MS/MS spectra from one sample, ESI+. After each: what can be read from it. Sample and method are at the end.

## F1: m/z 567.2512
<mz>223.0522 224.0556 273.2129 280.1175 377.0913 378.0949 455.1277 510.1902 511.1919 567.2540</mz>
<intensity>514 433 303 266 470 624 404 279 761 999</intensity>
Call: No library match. No formula scored well. Mass differences fit C4H8 to 511.1919. tR 37.4 min.

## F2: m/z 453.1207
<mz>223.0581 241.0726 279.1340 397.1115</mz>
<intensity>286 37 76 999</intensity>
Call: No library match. Ranked ion formulas (unconfirmed): C22H21N4O5S+, score 0.10. tR 37.4 min.

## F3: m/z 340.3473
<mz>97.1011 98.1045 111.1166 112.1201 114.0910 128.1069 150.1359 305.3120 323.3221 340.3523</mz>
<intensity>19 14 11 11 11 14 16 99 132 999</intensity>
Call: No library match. No formula scored well. Mass differences fit NH3 to 323.3221, H2O + NH3 to 305.3120. Low-mass fragments fit 128.1069 C7H14NO+, 111.1166 C8H15+, 97.1011 C7H13+. tR 37.8 min.

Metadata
Species: Homo sapiens
Acquired on: LTQ Orbitrap Velos
Run details: time: 12 hours; treatment: mock infection; method: lipidomics, positive mode; material: Calu-3 2B4 cells
Project: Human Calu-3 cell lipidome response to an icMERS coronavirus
